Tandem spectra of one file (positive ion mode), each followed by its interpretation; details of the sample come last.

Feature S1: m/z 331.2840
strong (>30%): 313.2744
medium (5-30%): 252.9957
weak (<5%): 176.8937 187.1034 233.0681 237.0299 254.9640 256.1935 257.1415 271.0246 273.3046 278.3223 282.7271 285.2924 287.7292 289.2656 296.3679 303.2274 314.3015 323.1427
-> Best ion formula, uncertain: C19H39O4+. Observed at 79.3 min. Collision energy 35.
Peak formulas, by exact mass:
  313.2744: C19H37O3+ (loss of H2O)

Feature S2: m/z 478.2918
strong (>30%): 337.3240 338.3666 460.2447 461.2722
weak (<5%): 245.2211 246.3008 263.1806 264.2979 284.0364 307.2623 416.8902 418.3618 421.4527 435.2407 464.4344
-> Best ion formula, uncertain: C23H45NO7P+. A better scan would help confirm this. Some main peaks are unassigned, so the spectrum may be mixed. Observed at 79.5 min. Collision energy 35.

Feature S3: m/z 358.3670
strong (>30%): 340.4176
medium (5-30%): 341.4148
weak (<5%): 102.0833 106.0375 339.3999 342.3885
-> Composition C22H48NO2+; not identified further. A better scan would help confirm this. Some main peaks are unassigned, so the spectrum may be mixed. Observed at 79.5 min. Collision energy 35.

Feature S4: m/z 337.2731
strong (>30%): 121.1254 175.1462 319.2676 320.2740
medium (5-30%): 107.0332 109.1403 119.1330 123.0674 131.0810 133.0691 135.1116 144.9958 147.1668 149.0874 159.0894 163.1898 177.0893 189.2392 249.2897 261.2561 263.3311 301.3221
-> Small ions: 131.0810 C5H11N2O2+. Formula: undetermined. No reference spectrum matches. Observed at 79.6 min. Collision energy 35.

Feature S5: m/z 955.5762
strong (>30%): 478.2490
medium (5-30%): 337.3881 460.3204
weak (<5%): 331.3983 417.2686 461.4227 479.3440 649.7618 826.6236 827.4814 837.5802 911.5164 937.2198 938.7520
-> Best ion formula, uncertain: C46H89N2O14P2+. Another ion of the same compound would help confirm this. Observed at 79.6 min. Collision energy 35.

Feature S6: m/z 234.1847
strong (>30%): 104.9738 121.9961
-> Best ion formula, uncertain: C15H24NO+. A better scan would help confirm this. Some main peaks are unassigned, so the spectrum may be mixed. Observed at 80.1 min. Collision energy 35.

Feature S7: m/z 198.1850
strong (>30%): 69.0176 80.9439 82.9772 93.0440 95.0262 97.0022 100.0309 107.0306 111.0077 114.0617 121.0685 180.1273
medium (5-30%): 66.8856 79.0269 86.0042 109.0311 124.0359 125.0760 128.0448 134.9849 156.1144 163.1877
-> Best ion formula, uncertain: C12H24NO+. Some main peaks are unassigned, so the spectrum may be mixed. Observed at 80.2 min. Collision energy 35.

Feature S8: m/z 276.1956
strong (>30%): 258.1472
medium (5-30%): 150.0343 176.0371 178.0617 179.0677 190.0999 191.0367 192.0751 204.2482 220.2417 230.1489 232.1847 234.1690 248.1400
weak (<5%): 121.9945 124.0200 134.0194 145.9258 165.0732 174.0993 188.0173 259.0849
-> Best ion formula, uncertain: C17H26NO2+. Some main peaks are unassigned, so the spectrum may be mixed. Observed at 80.3 min. Collision energy 35.

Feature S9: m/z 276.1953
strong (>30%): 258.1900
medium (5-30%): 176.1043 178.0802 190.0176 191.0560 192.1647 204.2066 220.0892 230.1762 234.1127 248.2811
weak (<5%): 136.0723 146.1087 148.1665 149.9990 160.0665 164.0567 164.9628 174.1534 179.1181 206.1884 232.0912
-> Best ion formula, uncertain: C17H26NO2+. Some main peaks are unassigned, so the spectrum may be mixed. Observed at 80.8 min. Collision energy 35.

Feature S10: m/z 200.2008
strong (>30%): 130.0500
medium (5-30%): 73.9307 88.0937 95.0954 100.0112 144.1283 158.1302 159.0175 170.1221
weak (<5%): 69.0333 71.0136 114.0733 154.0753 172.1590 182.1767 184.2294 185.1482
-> Best ion formula, uncertain: C12H26NO+. Some main peaks are unassigned, so the spectrum may be mixed. Observed at 81.1 min. Collision energy 35.

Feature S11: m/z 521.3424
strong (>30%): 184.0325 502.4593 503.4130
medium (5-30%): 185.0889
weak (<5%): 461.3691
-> Best ion formula, uncertain: C26H51NO7P+. The selected precursor is its M+1 isotope peak. Observed at 81.2 min. Collision energy 35.

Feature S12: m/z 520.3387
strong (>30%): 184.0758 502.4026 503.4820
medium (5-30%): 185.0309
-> Tentatively the lipid LPC 18:2 (C26H50NO7P, [M+H]+). Observed at 81.2 min. Collision energy 35.
Peak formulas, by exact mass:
  184.0758: C12H10NO+

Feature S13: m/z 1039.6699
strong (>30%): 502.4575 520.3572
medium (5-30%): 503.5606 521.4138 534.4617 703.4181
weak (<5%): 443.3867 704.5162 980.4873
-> Best ion formula, uncertain: C52H101N2O14P2+. Another ion of the same compound would help confirm this. Some main peaks are unassigned, so the spectrum may be mixed. Observed at 81.4 min. Collision energy 35.

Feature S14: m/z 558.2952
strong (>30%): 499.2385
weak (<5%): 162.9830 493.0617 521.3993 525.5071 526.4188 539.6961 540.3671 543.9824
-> Best ion formula, uncertain: C26H50KNO7P+. Another ion of the same compound would help confirm this. Some main peaks are unassigned, so the spectrum may be mixed. Observed at 81.4 min. Collision energy 35.

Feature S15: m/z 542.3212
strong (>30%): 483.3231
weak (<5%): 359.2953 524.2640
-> Tentatively the lipid LPC 18:2 (C26H50NO7P, [M+Na]+). Another ion of the same compound would help confirm this. Observed at 81.4 min. Collision energy 35.
Peak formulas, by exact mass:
  483.3231: C25H49NaO5P+ (loss of CHNO2)

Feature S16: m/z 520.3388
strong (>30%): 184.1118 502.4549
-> Tentatively the lipid LPC 18:2 (C26H50NO7P, [M+H]+). A better scan would help confirm this. Observed at 81.7 min. Collision energy 35.
Peak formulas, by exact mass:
  184.1118: C13H14N+

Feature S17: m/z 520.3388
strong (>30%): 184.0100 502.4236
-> Best ion formula, uncertain: C26H51NO7P+. A better scan would help confirm this. Some main peaks are unassigned, so the spectrum may be mixed. Observed at 81.7 min. Collision energy 35.

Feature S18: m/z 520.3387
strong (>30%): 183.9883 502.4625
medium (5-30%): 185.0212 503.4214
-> Best ion formula, uncertain: C26H51NO7P+. A better scan would help confirm this. Observed at 81.7 min. Collision energy 35.

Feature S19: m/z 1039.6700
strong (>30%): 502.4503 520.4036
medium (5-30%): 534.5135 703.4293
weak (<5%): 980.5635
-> Best ion formula, uncertain: C52H101N2O14P2+. Another ion of the same compound would help confirm this. Some main peaks are unassigned, so the spectrum may be mixed. Observed at 81.8 min. Collision energy 35.

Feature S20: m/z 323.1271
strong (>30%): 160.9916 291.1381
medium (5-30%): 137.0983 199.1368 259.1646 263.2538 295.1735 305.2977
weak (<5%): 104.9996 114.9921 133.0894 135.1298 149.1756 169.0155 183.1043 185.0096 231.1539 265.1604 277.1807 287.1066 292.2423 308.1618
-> Best ion formula, uncertain: C20H19O4+. A better scan would help confirm this. Some main peaks are unassigned, so the spectrum may be mixed. Observed at 82.0 min. Collision energy 35.

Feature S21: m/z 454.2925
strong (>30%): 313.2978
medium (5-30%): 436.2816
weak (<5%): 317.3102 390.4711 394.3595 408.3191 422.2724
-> Best ion formula, uncertain: C21H45NO7P+. Observed at 82.1 min. Collision energy 35.
Peak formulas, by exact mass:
  436.2816: C21H43NO6P+ (loss of H2O)

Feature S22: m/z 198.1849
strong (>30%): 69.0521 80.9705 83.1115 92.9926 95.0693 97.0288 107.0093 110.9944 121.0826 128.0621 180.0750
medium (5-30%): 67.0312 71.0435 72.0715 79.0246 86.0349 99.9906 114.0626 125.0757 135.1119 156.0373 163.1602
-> Best ion formula, uncertain: C12H24NO+. Some main peaks are unassigned, so the spectrum may be mixed. Observed at 82.2 min. Collision energy 35.

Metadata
Listed for the study as a whole: Petroselinum crispum, blank sample
Mass spectrometer: LTQ-FT (Thermo Fisher Scientific)
This injection: organism: Petroselinum crispum; treatment: cultivation shelf grown; cultivar: Paramount
Study: LC-MS analysis of parsley
Accession: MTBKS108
